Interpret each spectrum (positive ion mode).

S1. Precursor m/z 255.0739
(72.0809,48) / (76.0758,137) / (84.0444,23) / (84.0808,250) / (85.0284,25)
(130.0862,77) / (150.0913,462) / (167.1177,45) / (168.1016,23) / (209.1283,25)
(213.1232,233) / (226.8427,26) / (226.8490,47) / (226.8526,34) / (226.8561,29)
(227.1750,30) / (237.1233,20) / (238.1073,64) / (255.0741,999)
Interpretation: Likely 2,5-Bis(acetylamino)pentanoic acid, CC(=O)NCCCC(NC(C)=O)C(=O)O (C9H16N2O4, [M+K]+). Class: Carboxylic acids and derivatives. Another ion of the same compound would help confirm this. (p = 0.83). Energy setting: 30.

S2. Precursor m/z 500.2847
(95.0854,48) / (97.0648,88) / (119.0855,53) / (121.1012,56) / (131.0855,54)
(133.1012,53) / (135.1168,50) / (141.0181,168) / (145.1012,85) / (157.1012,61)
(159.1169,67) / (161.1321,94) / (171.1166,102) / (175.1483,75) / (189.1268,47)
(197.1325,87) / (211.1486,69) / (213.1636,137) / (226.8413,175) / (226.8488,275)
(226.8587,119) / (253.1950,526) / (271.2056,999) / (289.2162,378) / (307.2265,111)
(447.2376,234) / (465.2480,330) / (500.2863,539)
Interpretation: Tentatively 11-beta-hydroxyandrosterone-3-glucuronide, CC12CC(O)C3C(CCC4CC(OC5OC(C(=O)O)C(O)C(O)C5O)CCC43C)C1CCC2=O or a related isomer (C25H38O9, [M+NH4]+). Class: Steroids and steroid derivatives. (p = 0.51). Energy setting: 30.
Ranked candidates for C25H38O9 [M+NH4]+: 11-beta-hydroxyandrosterone-3-glucuronide, CC12CC(O)C3C(CCC4CC(OC5OC(C(=O)O)C(O)C(O)C5O)CCC43C)C1CCC2=O: 0.41; CC12CCC3C(CCC4CC(OC5OC(C(=O)O)C(O)C(O)C5O)CC(O)C43C)C1CCC2=O: 0.07; none of these: 0.52

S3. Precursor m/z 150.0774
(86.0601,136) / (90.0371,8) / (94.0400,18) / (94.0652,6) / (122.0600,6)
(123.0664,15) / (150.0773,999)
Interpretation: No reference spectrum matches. Formula: undetermined. Losses from the precursor: HCN to 123.0664. Fragments with one fitting formula: 123.0664 C5H7N4+, 94.0400 C4H4N3+, 86.0601 C4H8NO+. Energy setting: 30.

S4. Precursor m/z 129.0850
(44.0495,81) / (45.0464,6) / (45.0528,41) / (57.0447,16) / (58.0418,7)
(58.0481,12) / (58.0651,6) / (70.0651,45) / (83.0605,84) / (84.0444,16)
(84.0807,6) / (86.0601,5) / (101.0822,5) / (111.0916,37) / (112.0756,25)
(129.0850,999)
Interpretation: The ion is C5H10N3O+. The selected precursor is its M+1 isotope peak. (p = 0.95). Energy setting: 30.

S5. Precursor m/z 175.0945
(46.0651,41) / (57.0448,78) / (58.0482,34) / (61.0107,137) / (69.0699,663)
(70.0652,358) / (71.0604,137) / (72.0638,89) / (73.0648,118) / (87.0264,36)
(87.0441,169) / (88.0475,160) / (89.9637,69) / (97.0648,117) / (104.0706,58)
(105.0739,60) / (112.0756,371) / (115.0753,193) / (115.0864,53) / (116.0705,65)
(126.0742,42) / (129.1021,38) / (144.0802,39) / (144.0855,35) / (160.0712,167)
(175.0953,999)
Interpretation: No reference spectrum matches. Formula: undetermined. Fragments with one fitting formula: 116.0705 C5H10NO2+, 115.0753 C6H11O2+, 71.0604 C3H7N2+, 70.0652 C4H8N+, 57.0448 C2H5N2+. Commonly read as 70.0652 (proline immonium), though other structures fit. Energy setting: 30.

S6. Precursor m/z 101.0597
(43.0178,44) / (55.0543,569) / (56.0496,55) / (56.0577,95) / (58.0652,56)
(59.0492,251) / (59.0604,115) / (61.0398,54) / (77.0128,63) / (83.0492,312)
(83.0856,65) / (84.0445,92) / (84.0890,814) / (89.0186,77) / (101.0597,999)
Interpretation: The ion is C5H9O2+. Possibly formed in the source. (p = 0.98). Energy setting: 30.

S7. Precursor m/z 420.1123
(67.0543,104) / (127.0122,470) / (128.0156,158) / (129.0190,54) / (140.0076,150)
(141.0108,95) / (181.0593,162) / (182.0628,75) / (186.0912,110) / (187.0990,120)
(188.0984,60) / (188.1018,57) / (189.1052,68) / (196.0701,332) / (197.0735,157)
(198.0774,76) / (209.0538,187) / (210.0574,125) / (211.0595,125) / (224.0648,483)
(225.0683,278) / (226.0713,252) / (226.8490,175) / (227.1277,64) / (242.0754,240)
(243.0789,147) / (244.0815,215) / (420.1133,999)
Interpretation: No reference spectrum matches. Formula: undetermined. Losses from the precursor: C6H8O6 to 244.0815. Fragments with one fitting formula: 67.0543 C5H7+. Energy setting: 30.

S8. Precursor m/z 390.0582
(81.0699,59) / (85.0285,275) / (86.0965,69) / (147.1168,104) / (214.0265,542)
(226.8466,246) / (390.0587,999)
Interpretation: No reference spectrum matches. Formula: undetermined. Losses from the precursor: C6H8O6 to 214.0265. Fragments with one fitting formula: 147.1168 C11H15+, 86.0965 C5H12N+, 85.0285 C4H5O2+, 81.0699 C6H9+. Energy setting: 30.

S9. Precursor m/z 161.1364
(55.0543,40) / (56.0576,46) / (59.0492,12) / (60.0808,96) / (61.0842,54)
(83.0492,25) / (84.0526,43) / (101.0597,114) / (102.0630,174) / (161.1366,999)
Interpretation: The ion is C8H18NO2+. The selected precursor is its M+1 isotope peak. Energy setting: 30.

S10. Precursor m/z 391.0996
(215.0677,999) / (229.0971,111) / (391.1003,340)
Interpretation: C17H20NaO9+; most likely C17H20O9 as [M+Na]+. No structure assigned. (p = 0.70). Energy setting: 30.
Ranked candidates for C17H20O9 [M+Na]+: 5-(3'-hydroxyphenyl)-gamma-valerolactone-3'-O-glucuronide, O=C1CCC(Cc2cccc(OC3OC(C(=O)O)C(O)C(O)C3O)c2)O1: 0.26; 5-(4'-hydroxyphenyl)-gamma-valerolactone 4'-glucuronide, O=C1CCC(Cc2ccc(OC3OC(C(=O)O)C(O)C(O)C3O)cc2)O1: 0.04; none of these: 0.70

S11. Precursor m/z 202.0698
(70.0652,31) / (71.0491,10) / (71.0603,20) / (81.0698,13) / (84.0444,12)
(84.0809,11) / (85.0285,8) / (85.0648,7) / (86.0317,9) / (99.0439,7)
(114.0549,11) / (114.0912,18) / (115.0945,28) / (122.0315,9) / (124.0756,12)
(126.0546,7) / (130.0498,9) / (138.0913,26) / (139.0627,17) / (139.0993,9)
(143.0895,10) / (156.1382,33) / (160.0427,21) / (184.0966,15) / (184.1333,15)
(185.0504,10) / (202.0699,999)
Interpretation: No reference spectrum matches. Formula: undetermined. Fragments with one fitting formula: 124.0756 C7H10NO+, 114.0912 C6H12NO+, 84.0444 C4H6NO+, 71.0603 C3H7N2+, 70.0652 C4H8N+. Commonly read as 84.0444 (glutamate or glutamine fragment), 70.0652 (proline immonium), though other structures fit. Energy setting: 30.

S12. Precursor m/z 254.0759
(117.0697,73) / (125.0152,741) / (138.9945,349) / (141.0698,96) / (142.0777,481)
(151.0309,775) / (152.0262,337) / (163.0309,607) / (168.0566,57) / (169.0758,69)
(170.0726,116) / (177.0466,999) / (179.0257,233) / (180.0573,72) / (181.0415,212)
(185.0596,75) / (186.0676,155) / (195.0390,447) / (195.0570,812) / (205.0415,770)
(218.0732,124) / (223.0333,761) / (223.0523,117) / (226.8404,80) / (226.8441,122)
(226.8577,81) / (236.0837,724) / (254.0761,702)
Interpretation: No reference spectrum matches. Formula: undetermined. Losses from the precursor: CH5N to 223.0333. Fragments with one fitting formula: 141.0698 C11H9+. Energy setting: 30.

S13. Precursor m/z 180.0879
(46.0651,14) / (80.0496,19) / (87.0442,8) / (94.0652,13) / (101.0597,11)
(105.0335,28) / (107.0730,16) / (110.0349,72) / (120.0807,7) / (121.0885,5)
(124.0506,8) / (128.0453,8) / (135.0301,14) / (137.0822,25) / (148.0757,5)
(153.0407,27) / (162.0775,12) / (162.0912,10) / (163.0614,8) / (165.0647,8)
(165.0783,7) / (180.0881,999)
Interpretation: Best ion formula, uncertain: C7H10N5O+. This spectrum alone may not be enough to confirm it. (p = 0.84). Energy setting: 30.
Ranked candidates for C7H9N5O [M+H]+: CN(C)c1nc2nc[nH]c2c(=O)[nH]1: 0.26; 6-(dimethylamino)-3,5-dihydropurin-2-one, CN(C)C1=NC(=O)NC2=NC=NC21: 0.06; none of these: 0.68

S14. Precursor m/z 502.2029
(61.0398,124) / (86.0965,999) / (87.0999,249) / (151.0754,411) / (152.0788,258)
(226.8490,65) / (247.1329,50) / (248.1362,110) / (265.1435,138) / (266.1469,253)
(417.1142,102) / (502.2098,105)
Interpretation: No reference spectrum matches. Formula candidates: C21H32N3O11+ (80% of fragment height). Fragments with one fitting formula: 151.0754 C9H11O2+, 86.0965 C5H12N+. Commonly read as 86.0965 (leucine or isoleucine immonium), though other structures fit. Energy setting: 30.

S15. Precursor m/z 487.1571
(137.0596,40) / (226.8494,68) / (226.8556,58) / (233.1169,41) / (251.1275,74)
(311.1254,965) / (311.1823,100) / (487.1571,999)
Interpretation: Best ion formula, uncertain: C23H28NaO10+. (p = 0.76). Energy setting: 30.

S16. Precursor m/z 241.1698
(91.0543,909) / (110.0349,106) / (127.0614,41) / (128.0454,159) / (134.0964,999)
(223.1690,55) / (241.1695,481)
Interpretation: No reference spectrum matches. Formula candidates: C16H21N2+ (46% of fragment height). The first would be C16H20N2 as [M+H]+. If C16H21N2+: assigned ions: 134.0964 C9H12N+, 91.0543 C7H7+. Energy setting: 30.

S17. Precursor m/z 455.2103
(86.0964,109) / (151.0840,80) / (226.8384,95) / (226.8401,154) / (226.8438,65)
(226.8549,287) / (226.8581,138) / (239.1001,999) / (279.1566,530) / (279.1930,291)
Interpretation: Likely 2,5-Bis(acetylamino)pentanoic acid, CC(=O)NCCCC(NC(C)=O)C(=O)O (C9H16N2O4, [2M+Na]+). Class: Carboxylic acids and derivatives. Another ion of the same compound would help confirm this. (p = 0.84). Energy setting: 30.

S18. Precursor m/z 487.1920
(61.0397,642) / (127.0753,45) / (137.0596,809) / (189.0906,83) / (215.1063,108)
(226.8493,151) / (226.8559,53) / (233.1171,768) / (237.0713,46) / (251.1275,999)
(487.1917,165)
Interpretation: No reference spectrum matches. Formula candidates: C21H31N2O11+ (85% of fragment height). Fragments with one fitting formula: 137.0596 C8H9O2+. Energy setting: 30.

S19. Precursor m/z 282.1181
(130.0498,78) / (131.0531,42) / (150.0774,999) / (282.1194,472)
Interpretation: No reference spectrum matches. Formula: undetermined. Fragments with one fitting formula: 150.0774 C6H8N5+, 130.0498 C5H8NO3+. Energy setting: 30.
